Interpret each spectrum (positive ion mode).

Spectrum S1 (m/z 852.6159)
85.0657:6% <C5H9O+>
99.0835:7%
184.0507:50%
428.3080:8%
533.2538:7%
665.5875:18% <C45H77O3+>
667.6024:100% <C45H79O3+>
668.6081:55% <C41H83NO3P+>
669.6110:12%
687.4820:18%
-> Tentative composition C48H87NO9P+. (p = 0.52). Retention time: 544 s.

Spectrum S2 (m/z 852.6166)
71.0471:6%
85.0653:6% <C5H9O+>
184.0510:35% <C12H8O2+•>
428.3108:5%
665.5869:15% <C45H77O3+>
666.5867:6%
667.6028:100% <C45H79O3+>
668.6069:51%
669.6101:14%
687.4857:9%
-> Tentative composition C48H87NO9P+. (p = 0.52). Retention time: 550 s.

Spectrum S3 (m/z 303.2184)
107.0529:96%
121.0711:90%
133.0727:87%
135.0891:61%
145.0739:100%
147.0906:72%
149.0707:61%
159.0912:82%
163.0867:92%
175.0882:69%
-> Unknown. Retention time: 552 s.

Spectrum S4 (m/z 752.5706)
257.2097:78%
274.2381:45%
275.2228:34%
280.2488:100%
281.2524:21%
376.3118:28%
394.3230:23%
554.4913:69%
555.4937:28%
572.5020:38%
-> Tentative composition C43H78NO9+. Another ion of the same compound would help confirm this. Retention time: 560 s.

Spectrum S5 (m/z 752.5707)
179.1557:24%
257.2102:79% <C15H29O3+>
274.2379:49% <C15H32NO3+>
275.2234:36% <C18H29NO+•>
280.2490:100%
281.2521:20%
376.3129:26% <C28H40+•>
554.4910:63%
555.4952:28%
572.5021:34% <C37H66NO3+>
-> Tentative composition C43H78NO9+. Another ion of the same compound would help confirm this. (p = 0.71). Retention time: 561 s.

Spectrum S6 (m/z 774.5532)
184.0506:28%
262.2371:17% <C14H32NO3+>
263.2407:3%
280.2486:4%
500.4781:20%
501.4825:4%
518.4901:25% <C32H65NNaO2+>
519.4932:5%
760.5171:2%
774.5522:100% <C43H77NNaO9+ (precursor)>
-> Tentative composition C43H77NNaO9+. This scan alone may not settle the call. (p = 0.80). Retention time: 561 s.

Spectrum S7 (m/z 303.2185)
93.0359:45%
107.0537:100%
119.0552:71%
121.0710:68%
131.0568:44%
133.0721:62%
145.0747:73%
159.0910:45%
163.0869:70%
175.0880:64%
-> No confident match or formula. Retention time: 563 s.

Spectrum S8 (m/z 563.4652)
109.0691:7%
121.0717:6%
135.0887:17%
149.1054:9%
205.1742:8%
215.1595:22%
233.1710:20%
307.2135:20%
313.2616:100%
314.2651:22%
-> Formula candidates: C30H63N2O7+ (score 0.44, explains 39%). Retention time: 574 s.

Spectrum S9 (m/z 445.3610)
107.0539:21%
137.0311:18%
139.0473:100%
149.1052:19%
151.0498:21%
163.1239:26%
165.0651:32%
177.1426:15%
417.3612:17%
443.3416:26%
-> No annotation. Retention time: 577 s.

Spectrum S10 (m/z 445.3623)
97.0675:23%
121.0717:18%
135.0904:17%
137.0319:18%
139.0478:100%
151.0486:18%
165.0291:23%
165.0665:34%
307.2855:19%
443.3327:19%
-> No annotation. Retention time: 578 s.

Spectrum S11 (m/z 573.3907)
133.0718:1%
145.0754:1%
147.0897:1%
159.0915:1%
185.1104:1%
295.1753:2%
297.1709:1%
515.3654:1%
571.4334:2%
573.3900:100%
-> Unassigned. Retention time: 581 s.

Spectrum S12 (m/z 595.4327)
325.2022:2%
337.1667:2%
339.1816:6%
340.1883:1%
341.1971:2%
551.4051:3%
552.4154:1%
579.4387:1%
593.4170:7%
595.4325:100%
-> Not annotated. Retention time: 584 s.

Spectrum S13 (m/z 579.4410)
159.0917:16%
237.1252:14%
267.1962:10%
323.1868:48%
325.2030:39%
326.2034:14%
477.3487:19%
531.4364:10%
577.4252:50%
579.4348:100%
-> Mass differences fit CH4S to 531.4364. Retention time: 585 s.

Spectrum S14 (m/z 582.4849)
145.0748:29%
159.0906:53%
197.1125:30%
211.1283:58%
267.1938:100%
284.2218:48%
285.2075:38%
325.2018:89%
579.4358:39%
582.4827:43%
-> Unassigned. Retention time: 587 s.

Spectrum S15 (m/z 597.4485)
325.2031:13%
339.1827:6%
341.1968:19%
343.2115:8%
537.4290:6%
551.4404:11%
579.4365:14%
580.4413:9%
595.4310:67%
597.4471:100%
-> Mass differences fit H2O to 579.4365, CH2O2 to 551.4404. Retention time: 589 s.

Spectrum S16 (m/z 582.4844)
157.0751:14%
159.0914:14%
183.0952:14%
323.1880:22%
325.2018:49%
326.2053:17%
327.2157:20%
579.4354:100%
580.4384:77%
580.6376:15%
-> No annotation. Retention time: 590 s.

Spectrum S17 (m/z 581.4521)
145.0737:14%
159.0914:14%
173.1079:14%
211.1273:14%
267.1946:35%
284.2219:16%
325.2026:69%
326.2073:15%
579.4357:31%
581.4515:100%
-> No confident match or formula. Retention time: 592 s.

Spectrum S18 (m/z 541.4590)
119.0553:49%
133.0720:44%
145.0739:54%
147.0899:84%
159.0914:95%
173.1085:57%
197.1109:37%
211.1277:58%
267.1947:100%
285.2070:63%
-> Not annotated. Retention time: 594 s.

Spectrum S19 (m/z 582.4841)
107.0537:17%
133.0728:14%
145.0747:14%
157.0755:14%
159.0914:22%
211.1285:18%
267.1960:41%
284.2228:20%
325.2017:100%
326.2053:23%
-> Fragments with one fitting formula: 157.0755 C10H9N2+. Retention time: 595 s.

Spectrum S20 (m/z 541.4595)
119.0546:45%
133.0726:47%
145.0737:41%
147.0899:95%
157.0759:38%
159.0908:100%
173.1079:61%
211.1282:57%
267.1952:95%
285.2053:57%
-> Fragments with one fitting formula: 157.0759 C10H9N2+. Retention time: 596 s.

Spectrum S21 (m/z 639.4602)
339.1839:1%
353.1988:1%
383.2133:1%
500.4761:1%
518.4924:1%
579.4370:11% <C36H60NaO4+ loss of C2H4O2>
580.4405:5%
581.4490:2%
637.4484:1%
639.4601:100% <C38H64NaO6+ (precursor)>
-> Tentative composition C38H64NaO6+. (p = 0.55). Retention time: 597 s.

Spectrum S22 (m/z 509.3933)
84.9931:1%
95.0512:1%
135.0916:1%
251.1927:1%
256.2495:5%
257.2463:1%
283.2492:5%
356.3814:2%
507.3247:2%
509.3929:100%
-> Fragments with one fitting formula: 135.0916 C8H11N2+. Retention time: 602 s.

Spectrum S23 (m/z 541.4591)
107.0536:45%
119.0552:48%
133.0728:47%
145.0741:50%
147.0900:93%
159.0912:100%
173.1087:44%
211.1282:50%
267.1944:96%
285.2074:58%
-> No annotation. Retention time: 604 s.

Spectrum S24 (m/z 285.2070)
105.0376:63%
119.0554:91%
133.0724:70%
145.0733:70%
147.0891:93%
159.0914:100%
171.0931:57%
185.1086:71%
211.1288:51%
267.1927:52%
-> No confident match or formula. Retention time: 606 s.

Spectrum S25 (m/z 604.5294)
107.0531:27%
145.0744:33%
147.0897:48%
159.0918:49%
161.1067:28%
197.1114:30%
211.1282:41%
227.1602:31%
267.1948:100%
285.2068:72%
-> Not annotated. Retention time: 607 s.

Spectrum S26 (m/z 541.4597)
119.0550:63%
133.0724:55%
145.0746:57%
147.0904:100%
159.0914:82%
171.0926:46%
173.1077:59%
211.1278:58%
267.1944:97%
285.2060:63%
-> No annotation. Retention time: 607 s.

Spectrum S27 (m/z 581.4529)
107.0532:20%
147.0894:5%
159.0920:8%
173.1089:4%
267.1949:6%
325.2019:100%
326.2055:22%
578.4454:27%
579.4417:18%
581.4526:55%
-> Formula candidates: C33H61N2O6+ (score 0.10, explains 46%). Retention time: 608 s.

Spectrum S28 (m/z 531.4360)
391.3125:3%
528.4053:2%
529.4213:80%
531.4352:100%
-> Formula candidates: C29H59N2O6+ (score 0.24, explains 65%). Retention time: 609 s.

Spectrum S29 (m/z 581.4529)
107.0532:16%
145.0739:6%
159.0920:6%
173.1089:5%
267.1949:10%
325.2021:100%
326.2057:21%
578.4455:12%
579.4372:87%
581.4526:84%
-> Formula candidates: C33H61N2O6+ (score 0.16, explains 46%). Retention time: 610 s.

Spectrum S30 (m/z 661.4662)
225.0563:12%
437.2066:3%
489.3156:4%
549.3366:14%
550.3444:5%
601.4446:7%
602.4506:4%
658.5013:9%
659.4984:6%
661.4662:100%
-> Tentative composition C37H66NaO8+. Retention time: 610 s.

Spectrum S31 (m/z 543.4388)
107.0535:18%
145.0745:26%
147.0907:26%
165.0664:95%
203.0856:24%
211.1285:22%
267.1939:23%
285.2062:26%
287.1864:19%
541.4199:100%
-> Formula candidates: C30H59N2O6+ (score 0.09, explains 47%). Retention time: 611 s.

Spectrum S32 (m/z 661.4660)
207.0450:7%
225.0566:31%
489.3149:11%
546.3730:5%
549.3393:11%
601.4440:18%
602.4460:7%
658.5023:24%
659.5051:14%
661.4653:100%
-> Tentative composition C37H66NaO8+. Retention time: 613 s.

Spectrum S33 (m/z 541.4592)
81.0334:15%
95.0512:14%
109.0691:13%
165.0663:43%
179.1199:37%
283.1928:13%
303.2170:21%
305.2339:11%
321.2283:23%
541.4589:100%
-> Fragments with one fitting formula: 81.0334 C5H5O+. Retention time: 618 s.

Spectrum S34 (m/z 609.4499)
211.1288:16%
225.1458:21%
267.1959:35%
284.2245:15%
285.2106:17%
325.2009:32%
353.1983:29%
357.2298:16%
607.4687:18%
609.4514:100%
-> No annotation. Retention time: 627 s.

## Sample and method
Species: Sarcophyton glaucum
Acquired on: maXis
Preparation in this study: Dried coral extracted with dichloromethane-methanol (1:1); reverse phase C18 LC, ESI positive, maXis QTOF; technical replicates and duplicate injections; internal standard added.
This injection: latitude and longitude as deposited: 7.08 N, 134.26 E; material: soft coral crude extract; method: C18 reverse phase, ESI positive, maXis; extract: dichloromethane-methanol (1:1); setting: Turtle Cove; strain: S. glaucum clade D
Study: Sarcophyton coral samples from Palau
